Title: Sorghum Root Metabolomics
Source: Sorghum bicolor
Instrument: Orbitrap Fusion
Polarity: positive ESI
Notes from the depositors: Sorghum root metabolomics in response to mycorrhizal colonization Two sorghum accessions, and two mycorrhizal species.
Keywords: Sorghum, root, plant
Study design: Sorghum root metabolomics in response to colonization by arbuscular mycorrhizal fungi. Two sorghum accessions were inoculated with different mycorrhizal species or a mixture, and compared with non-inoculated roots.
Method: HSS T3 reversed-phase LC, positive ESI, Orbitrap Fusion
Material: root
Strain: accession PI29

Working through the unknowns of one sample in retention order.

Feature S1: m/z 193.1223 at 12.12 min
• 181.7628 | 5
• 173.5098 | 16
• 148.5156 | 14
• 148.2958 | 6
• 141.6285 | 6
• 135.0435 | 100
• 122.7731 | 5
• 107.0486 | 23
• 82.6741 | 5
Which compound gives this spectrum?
Composition C12H17O2+; not identified further. Confidence 0.99.
Peak assignments: 107.0486: C7H7O+ (loss of C5H10O); 135.0435: C8H7O2+ (loss of C4H10)

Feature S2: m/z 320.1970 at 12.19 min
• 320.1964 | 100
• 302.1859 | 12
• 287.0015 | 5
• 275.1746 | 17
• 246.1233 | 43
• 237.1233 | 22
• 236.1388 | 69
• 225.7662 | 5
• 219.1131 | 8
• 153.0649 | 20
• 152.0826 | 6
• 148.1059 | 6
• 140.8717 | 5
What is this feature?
Ion C17H26N3O3+, likely [M+H]+ of C17H25N3O3; structure open. Confidence 0.87.
Peak assignments: 153.0649: C7H9N2O2+; 236.1388: C12H18N3O2+ (loss of C5H8O); 237.1233: C12H17N2O3+ (loss of C5H9N); 246.1233: C13H16N3O2+ (loss of C4H10O); 275.1746: C16H23N2O2+ (loss of CH3NO); 302.1859: C17H24N3O2+ (loss of H2O); 320.1964: C17H26N3O3+ precursor

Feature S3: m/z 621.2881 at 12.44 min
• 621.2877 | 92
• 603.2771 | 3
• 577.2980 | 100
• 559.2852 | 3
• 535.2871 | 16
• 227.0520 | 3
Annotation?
Ion C30H46NaO12+, likely [M+Na]+ of C30H46O12; structure open.

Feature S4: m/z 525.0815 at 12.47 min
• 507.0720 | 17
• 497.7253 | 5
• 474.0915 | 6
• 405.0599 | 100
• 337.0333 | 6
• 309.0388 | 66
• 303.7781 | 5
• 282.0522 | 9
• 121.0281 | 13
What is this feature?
Ion C29H17O10+, likely [M+H]+ of C29H16O10; structure open.

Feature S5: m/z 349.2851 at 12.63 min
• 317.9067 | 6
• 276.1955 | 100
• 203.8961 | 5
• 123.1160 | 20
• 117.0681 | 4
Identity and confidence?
Ion C21H37N2O2+, likely [M+H]+ of C21H36N2O2; structure open. Confidence 0.75.
Peak assignments: 123.1160: C9H15+; 276.1955: C17H26NO2+ (loss of C4H11N)

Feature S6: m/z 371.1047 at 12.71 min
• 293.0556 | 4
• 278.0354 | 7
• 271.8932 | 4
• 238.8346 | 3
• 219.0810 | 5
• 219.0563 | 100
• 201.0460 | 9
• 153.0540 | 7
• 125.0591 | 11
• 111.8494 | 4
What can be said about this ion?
Low-mass fragments fit 153.0540 C8H9O3+, 125.0591 C7H9O2+. Tentative formulas, best first: C21H20ClO4+ (66% of fragment height).

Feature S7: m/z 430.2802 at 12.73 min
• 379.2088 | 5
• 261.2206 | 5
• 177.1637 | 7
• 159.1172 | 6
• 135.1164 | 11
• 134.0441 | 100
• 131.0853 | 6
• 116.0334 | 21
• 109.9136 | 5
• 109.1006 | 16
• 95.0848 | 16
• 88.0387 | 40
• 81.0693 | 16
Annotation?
Tentatively 2-(17-carboxyheptadecanoylamino)butanedioic acid, O=C(O)CCCCCCCCCCCCCCCCC(=O)NC(CC(=O)O)C(=O)O or a related isomer (C22H39NO7, [M+H]+). Class: Carboxylic acids and derivatives. Confidence 0.50.
Chance of each structure for C22H39NO7 [M+H]+: 2-(17-carboxyheptadecanoylamino)butanedioic acid, O=C(O)CCCCCCCCCCCCCCCCC(=O)NC(CC(=O)O)C(=O)O 0.10; O=C(O)CC(NC(=O)CCCCCCCC1OC1CCCCCCCCO)C(=O)O (in silico) 0.04; none of these 0.86
Peak assignments: 81.0693: C6H9+; 88.0387: C3H6NO2+; 95.0848: C7H11+; 109.1006: C8H13+; 116.0334: C4H6NO3+; 131.0853: C10H11+; 134.0441: C4H8NO4+; 135.1164: C10H15+; 177.1637: C13H21+; 261.2206: C18H29O+

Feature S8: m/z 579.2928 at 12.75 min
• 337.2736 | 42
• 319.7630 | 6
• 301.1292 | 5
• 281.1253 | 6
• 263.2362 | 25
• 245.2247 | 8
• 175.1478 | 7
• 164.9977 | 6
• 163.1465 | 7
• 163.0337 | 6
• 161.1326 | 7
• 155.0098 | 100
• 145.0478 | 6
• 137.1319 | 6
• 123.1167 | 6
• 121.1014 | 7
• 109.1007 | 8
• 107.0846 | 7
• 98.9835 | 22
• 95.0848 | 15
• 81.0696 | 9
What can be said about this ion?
Best ion formula, uncertain: C27H48O11P+. Class: Glycerophospholipids. Confidence 0.80.
Peak assignments: 81.0696: C6H9+; 95.0848: C7H11+; 98.9835: H4O4P+; 107.0846: C8H11+; 109.1007: C8H13+; 121.1014: C9H13+; 123.1167: C9H15+; 137.1319: C10H17+; 155.0098: C3H8O5P+; 161.1326: C12H17+; 163.1465: C12H19+; 175.1478: C13H19+; 245.2247: C18H29+; 263.2362: C18H31O+

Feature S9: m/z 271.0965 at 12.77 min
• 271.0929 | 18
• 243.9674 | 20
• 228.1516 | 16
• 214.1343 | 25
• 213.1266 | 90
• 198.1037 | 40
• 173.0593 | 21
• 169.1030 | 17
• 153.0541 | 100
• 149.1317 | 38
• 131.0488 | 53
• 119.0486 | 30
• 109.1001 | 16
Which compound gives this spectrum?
Low-mass fragments fit 153.0541 C8H9O3+.

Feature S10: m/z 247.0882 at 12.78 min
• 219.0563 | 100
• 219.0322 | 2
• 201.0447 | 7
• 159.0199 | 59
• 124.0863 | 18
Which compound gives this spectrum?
[M+H]+ of C14H15O2P; best candidate, uncertain: ethyl diphenylphosphinate, CCOP(=O)(c1ccccc1)c1ccccc1. Class: Benzene and substituted derivatives. Confidence 0.54.
Chance of each structure for C14H15O2P [M+H]+: ethyl diphenylphosphinate, CCOP(=O)(c1ccccc1)c1ccccc1 0.54; none of these 0.46
Peak assignments: 219.0563: C12H12O2P+ (loss of C2H4)

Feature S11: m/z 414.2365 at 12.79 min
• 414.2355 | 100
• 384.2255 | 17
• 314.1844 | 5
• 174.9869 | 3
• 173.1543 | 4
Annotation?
Composition C21H33N3NaO4+; not identified further. This ion alone may not settle the call.

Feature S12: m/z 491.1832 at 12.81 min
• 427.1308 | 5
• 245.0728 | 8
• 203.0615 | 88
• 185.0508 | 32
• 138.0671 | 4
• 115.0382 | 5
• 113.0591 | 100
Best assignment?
Low-mass fragments fit 115.0382 C5H7O3+, 113.0591 C6H9O2+.

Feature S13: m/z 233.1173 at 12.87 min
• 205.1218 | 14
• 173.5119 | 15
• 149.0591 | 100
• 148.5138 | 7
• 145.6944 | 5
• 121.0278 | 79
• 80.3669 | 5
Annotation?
Composition C14H17O3+; not identified further. Class: Organooxygen compounds. Confidence 1.00.
Peak assignments: 121.0278: C7H5O2+; 149.0591: C9H9O2+ (loss of C5H8O); 205.1218: C13H17O2+ (loss of CO)

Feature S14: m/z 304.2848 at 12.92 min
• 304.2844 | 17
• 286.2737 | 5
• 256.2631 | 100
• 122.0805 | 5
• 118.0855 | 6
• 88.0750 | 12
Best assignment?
Tentatively N,N-bis(2-hydroxyethyl)tridecan-1-amine oxide, CCCCCCCCCCCCC[N+]([O-])(CCO)CCO or a related isomer (C17H37NO3, [M+H]+). Confidence 0.67.
Chance of each structure for C17H37NO3 [M+H]+: N,N-bis(2-hydroxyethyl)tridecan-1-amine oxide, CCCCCCCCCCCCC[N+]([O-])(CCO)CCO 0.67; none of these 0.33
Peak assignments: 88.0750: C4H10NO+; 118.0855: C5H12NO2+; 122.0805: C4H12NO3+; 256.2631: C16H34NO+ (loss of CH4O2); 286.2737: C17H36NO2+ (loss of H2O); 304.2844: C17H38NO3+ precursor

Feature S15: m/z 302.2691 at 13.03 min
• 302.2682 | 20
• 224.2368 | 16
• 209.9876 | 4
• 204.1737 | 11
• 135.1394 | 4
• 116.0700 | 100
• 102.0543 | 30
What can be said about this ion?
Likely CCCCCCCCCCCCCNC(C(=O)O)C(C)O or a close isomer (C17H35NO3, [M+H]+). Confidence 0.71.
Chance of each structure for C17H35NO3 [M+H]+: CCCCCCCCCCCCCNC(C(=O)O)C(C)O 0.71; none of these 0.29
Peak assignments: 102.0543: C4H8NO2+; 116.0700: C5H10NO2+; 204.1737: C14H22N+ (loss of C3H14O3); 224.2368: C15H30N+ (loss of C2H6O3); 302.2682: C17H36NO3+ precursor
